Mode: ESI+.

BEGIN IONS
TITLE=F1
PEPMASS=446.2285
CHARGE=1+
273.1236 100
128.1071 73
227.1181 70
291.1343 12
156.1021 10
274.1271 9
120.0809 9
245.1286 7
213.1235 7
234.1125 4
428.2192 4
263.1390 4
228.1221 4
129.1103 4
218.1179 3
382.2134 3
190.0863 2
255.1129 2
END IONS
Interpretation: Ion formula probably C23H32N3O6+. (p = 0.63). RT 244 s.
Peaks: 428.2192: C23H30N3O5+ (H2O lost) | 291.1343: C15H19N2O4+ (C8H13NO2 lost) | 273.1236: C15H17N2O3+ (C8H15NO3 lost) | 263.1390: C14H19N2O3+ (C9H13NO3 lost) | 245.1286: C14H17N2O2+ | 234.1125: C13H16NO3+ | 227.1181: C14H15N2O+ | 213.1235: C10H17N2O3+ | 156.1021: C8H14NO2+ | 128.1071: C7H14NO+

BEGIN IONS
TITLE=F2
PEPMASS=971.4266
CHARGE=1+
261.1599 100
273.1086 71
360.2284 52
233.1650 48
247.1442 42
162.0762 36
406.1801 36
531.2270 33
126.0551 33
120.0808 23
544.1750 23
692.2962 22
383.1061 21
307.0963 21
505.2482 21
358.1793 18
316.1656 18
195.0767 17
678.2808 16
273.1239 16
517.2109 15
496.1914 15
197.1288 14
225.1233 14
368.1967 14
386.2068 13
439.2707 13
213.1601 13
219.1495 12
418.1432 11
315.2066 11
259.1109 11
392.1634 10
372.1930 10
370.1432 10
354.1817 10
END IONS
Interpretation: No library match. Formula: undetermined. By mass alone: 126.0551 C6H8NO2+. RT 245 s.

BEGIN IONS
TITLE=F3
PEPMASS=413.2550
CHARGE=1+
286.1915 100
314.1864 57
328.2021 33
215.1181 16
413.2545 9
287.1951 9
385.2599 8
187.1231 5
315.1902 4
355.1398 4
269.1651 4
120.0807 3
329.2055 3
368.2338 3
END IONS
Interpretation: Ion formula probably C23H33N4O3+. (p = 0.57). RT 245 s.
Peaks: 413.2545: C23H33N4O3+ (precursor) | 385.2599: C22H33N4O2+ (CO lost) | 328.2021: C19H26N3O2+ (C4H7NO lost) | 314.1864: C18H24N3O2+ (C5H9NO lost) | 286.1915: C17H24N3O+ (C6H9NO2 lost) | 215.1181: C13H15N2O+ (C10H18N2O2 lost) | 187.1231: C12H15N2+

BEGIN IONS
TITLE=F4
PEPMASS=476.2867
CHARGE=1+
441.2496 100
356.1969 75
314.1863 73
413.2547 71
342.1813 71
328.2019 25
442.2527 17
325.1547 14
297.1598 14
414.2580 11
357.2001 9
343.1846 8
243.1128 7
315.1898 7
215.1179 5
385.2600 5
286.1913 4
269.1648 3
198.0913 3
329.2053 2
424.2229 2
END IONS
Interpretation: C24H38N5O5+; most likely C24H34N4O5 as [M+NH4]+. No structure assigned. (p = 0.84). RT 246 s.
Peaks: 441.2496: C24H33N4O4+ (H2O + NH3 lost) | 413.2547: C23H33N4O3+ (CH5NO2 lost) | 385.2600: C22H33N4O2+ (C2H5NO3 lost) | 356.1969: C20H26N3O3+ (C4H12N2O2 lost) | 342.1813: C19H24N3O3+ (C5H14N2O2 lost) | 328.2019: C19H26N3O2+ (C5H12N2O3 lost) | 314.1863: C18H24N3O2+ (C6H14N2O3 lost) | 297.1598: C18H21N2O2+ (C6H17N3O3 lost) | 243.1128: C14H15N2O2+ | 215.1179: C13H15N2O+

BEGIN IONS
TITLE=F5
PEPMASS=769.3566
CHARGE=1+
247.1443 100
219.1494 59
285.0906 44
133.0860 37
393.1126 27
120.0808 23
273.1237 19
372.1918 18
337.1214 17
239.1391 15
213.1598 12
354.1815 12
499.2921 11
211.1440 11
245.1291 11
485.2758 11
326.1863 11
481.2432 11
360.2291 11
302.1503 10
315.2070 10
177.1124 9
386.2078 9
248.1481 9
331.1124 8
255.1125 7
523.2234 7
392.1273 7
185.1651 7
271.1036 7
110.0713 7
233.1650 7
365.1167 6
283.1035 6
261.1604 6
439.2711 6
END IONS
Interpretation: Ion formula probably C39H50N6NaO9+. This scan alone may not settle the call. (p = 0.53). RT 246 s.
Peaks: 523.2234: C32H31N2O5+ | 255.1125: C15H15N2O2+ | 247.1443: C14H19N2O2+ | 239.1391: C12H19N2O3+ | 233.1650: C14H21N2O+ | 219.1494: C13H19N2O+ | 213.1598: C11H21N2O2+ | 211.1440: C11H19N2O2+ | 185.1651: C10H21N2O+ | 110.0713: C5H8N3+

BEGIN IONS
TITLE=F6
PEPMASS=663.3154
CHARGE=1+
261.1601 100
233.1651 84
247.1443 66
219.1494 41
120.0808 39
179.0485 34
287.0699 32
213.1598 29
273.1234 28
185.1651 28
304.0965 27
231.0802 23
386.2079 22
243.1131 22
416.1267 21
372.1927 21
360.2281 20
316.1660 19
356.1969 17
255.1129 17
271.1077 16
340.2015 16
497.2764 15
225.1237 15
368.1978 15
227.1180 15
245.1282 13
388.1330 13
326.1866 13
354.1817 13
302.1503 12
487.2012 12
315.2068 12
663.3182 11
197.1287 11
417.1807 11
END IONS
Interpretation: Ion formula probably C39H43N4O6+. (p = 0.56). RT 247 s.
Peaks: 663.3182: C39H43N4O6+ (precursor) | 497.2764: C27H37N4O5+ (C12H6O lost) | 487.2012: C32H27N2O3+ (C7H16N2O3 lost) | 417.1807: C25H25N2O4+ | 388.1330: C27H18NO2+ | 386.2079: C21H28N3O4+ | 372.1927: C20H26N3O4+ | 368.1978: C21H26N3O3+ | 360.2281: C20H30N3O3+ | 356.1969: C20H26N3O3+ | 354.1817: C20H24N3O3+ | 340.2015: C20H26N3O2+ | 326.1866: C19H24N3O2+ | 316.1660: C17H22N3O3+ | 315.2068: C19H27N2O2+ | 304.0965: C19H14NO3+ | 302.1503: C16H20N3O3+ | 287.0699: C19H11O3+ | 273.1234: C15H17N2O3+ | 271.1077: C15H15N2O3+ | 261.1601: C15H21N2O2+ | 255.1129: C15H15N2O2+ | 247.1443: C14H19N2O2+ | 245.1282: C14H17N2O2+ | 243.1131: C14H15N2O2+ | 233.1651: C14H21N2O+ | 231.0802: C17H11O+ | 227.1180: C14H15N2O+ | 225.1237: C11H17N2O3+ | 219.1494: C13H19N2O+ | 213.1598: C11H21N2O2+ | 197.1287: C10H17N2O2+ | 185.1651: C10H21N2O+ | 179.0485: C13H7O+

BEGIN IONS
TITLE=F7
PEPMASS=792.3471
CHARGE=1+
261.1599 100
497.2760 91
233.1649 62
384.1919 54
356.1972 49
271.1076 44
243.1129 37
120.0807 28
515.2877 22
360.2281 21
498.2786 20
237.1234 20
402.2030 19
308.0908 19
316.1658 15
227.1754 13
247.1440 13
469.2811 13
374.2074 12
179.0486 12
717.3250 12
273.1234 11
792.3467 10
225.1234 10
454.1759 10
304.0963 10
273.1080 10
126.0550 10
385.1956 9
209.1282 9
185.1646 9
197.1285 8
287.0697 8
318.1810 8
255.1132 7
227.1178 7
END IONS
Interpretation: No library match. Formula: undetermined. By mass alone: 126.0550 C6H8NO2+. RT 249 s.

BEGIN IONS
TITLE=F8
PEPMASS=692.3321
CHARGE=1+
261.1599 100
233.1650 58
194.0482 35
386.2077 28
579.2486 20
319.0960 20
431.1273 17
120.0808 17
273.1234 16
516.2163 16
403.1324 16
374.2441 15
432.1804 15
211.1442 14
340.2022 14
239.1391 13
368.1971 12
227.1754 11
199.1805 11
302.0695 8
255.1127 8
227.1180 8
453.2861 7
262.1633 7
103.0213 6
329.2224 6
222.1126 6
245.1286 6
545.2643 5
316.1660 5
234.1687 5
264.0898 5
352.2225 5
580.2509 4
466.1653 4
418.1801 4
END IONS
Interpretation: C33H50N5O9S+; most likely C33H49N5O9S as [M+H]+. No structure assigned. (p = 0.86). RT 250 s.
Peaks: 579.2486: C27H39N4O8S+ (C6H11NO lost) | 516.2163: C26H34N3O6S+ (C7H16N2O3 lost) | 432.1804: C18H30N3O7S+ | 431.1273: C21H23N2O6S+ | 403.1324: C20H23N2O5S+ | 374.2441: C21H32N3O3+ | 352.2225: C18H30N3O4+ | 329.2224: C20H29N2O2+ | 264.0898: C10H18NO5S+ | 261.1599: C15H21N2O2+ | 245.1286: C14H17N2O2+ | 239.1391: C12H19N2O3+ | 233.1650: C14H21N2O+ | 227.1754: C12H23N2O2+ | 222.1126: C12H16NO3+ | 211.1442: C11H19N2O2+ | 199.1805: C11H23N2O+ | 194.0482: C6H12NO4S+ | 103.0213: C4H7OS+

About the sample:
Organism: Streptomyces sp.
Instrument: Q Exactive
Study design: Culture extracts of about 100 Streptomyces strains grown on ISP-2 agar medium were profiled by untargeted LC-MS/MS to expand public MS/MS data on actinomycete natural products. The design is a survey of many strains, with no treatment comparison.
Preparation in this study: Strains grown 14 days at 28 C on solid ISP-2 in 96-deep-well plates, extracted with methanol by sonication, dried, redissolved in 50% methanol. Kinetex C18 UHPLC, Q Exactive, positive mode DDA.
This injection: extract: methanol; medium: ISP-2 agar; method: C18 reversed phase, positive mode DDA, Q Exactive; time: 14 days; material: culture extract
Study: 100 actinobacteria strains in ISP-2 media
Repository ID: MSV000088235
